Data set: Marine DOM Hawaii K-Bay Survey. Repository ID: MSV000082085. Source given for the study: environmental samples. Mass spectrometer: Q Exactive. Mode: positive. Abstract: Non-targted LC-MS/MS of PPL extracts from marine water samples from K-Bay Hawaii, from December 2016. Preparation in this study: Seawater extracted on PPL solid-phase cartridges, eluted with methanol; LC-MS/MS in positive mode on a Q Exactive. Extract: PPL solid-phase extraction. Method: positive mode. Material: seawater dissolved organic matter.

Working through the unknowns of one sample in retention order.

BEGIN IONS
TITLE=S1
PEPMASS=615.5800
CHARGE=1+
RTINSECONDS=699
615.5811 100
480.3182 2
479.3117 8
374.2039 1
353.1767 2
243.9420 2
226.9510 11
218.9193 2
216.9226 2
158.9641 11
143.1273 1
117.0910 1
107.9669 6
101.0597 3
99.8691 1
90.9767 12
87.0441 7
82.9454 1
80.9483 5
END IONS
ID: Likely inorganic or metal-containing ion.

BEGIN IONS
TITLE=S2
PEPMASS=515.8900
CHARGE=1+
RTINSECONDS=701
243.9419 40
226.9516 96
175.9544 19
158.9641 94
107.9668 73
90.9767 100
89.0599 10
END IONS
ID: Likely inorganic or metal-containing ion.

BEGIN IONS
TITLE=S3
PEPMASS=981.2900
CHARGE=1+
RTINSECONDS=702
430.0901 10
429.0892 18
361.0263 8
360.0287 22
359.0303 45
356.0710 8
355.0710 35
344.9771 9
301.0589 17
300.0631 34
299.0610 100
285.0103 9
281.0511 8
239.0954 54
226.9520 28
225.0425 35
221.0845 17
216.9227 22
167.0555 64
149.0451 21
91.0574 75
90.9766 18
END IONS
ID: Likely siloxane background ion.

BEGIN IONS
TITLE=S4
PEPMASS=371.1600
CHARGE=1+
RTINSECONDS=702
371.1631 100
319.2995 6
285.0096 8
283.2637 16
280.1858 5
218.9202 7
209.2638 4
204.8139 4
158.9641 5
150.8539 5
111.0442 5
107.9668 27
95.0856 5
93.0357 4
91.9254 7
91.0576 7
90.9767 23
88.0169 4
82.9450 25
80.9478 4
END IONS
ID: Fragments with one fitting formula: 111.0442 C6H7O2+, 95.0856 C7H11+.

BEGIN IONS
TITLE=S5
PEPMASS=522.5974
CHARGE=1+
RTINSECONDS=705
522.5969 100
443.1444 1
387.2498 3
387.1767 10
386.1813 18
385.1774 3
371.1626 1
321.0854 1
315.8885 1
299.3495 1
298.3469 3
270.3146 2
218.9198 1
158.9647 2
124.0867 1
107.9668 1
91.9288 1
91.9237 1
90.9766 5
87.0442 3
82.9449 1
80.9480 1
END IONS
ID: Tentative composition C36H76N+. This spectrum alone may not be enough to confirm it.

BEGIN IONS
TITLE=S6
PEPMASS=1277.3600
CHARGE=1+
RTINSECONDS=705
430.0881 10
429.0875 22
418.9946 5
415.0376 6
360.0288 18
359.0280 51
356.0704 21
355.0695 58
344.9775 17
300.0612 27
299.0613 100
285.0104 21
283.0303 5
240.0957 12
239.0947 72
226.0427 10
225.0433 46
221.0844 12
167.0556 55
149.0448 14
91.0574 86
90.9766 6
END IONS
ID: Likely siloxane background ion.

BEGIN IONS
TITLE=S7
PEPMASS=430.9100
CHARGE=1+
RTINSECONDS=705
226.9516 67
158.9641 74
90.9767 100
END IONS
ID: Likely inorganic or metal-containing ion.

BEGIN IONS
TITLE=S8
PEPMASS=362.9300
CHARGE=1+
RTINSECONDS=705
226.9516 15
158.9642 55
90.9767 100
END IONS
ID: Probably not a sample metabolite as such: salt cluster ion, C2H9O10SNa6+.

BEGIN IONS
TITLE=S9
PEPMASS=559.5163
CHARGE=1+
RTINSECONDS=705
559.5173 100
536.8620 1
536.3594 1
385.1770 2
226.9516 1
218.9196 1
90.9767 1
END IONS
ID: The ion is C34H68N2NaO2+. Another ion of the same compound would help confirm this.

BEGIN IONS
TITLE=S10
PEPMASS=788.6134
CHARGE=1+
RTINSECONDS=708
649.8358 6
595.9175 7
243.9405 6
226.9514 56
177.1123 24 C8H17O4+
159.9679 7
158.9641 26
154.1591 5 C10H20N+
133.0859 52 C6H13O3+
117.0910 7 C6H13O2+
105.8628 5
90.9766 22
89.0597 100 C4H9O2+
87.0442 69 C4H7O2+
85.1013 6 C6H13+
END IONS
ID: Likely formula C40H82O13 ([M+NH4]+, ion C40H86NO13+).
Structure candidates for C40H82O13 [M+NH4]+, most likely first: CCCCCCCCCCCCCCCCOCCOCCOCCOCCOCCOCCOCCOCCOCCOCCOCCOCCO: 45%; CCCCCCCCC(CCCCCC)COCCOCCOCCOCCOCCOCCOCCOCCOCCOCCOCCOCCO: 4%; CCCCCCCCCCCCC(CC)COCCOCCOCCOCCOCCOCCOCCOCCOCCOCCOCCOCCO: 3%; something else: 48%

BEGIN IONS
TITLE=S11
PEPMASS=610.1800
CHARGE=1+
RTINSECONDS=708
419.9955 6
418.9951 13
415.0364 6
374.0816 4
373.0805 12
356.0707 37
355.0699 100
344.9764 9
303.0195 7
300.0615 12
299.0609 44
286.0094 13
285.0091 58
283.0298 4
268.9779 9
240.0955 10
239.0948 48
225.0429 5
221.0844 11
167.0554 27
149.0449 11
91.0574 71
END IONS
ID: Likely siloxane background ion.

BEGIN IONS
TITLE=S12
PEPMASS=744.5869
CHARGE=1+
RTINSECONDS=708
177.1122 15 C8H17O4+
158.9643 6
133.0860 45 C6H13O3+
131.0340 14 C5H7O4+
117.0912 12 C6H13O2+
89.0598 100 C4H9O2+
87.0441 14 C4H7O2+
85.1012 15 C6H13+
83.0855 4 C6H11+
END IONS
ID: [M+NH4]+ of C38H78O12; a weak lead is CCCCCCCCCCCCCCCCOCCOCCOCCOCCOCCOCCOCCOCCOCCOCCOCCO or something close to it. Likely class: Organooxygen compounds.
Structure candidates for C38H78O12 [M+NH4]+, most likely first: CCCCCCCCCCCCCCCCOCCOCCOCCOCCOCCOCCOCCOCCOCCOCCOCCO: 61%; something else: 39%

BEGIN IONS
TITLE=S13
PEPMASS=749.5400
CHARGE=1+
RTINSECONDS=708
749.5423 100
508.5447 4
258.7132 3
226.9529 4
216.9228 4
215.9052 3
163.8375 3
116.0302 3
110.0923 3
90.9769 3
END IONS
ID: The ion is C38H78NaO12+. Another ion of the same compound would help confirm this.

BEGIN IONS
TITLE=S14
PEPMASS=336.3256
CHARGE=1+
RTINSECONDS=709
336.3270 20 C22H42NO+ (precursor)
320.3027 13
319.2991 36 C22H39O+ (loss of NH3)
301.2886 21 C22H37+ (loss of H2O + NH3)
226.9517 30
158.9641 55
149.1326 11 C11H17+
147.1164 10 C11H15+
137.1324 10 C10H17+
135.1169 14 C10H15+
133.1011 12 C10H13+
123.1166 19 C9H15+
121.1011 27 C9H13+
111.1167 10 C8H15+
109.1012 46 C8H13+
107.0854 13 C8H11+
100.0756 10 C5H10NO+
97.1011 23 C7H13+
95.0856 57 C7H11+
90.9766 100
83.0856 36 C6H11+
81.0700 45 C6H9+
END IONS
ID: The ion is C22H42NO+.

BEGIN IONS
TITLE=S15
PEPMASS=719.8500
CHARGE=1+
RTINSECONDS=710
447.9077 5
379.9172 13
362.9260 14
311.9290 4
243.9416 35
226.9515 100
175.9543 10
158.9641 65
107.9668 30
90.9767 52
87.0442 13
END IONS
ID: Probably not a sample metabolite as such: salt cluster ion, C9H9NO21Na11+.
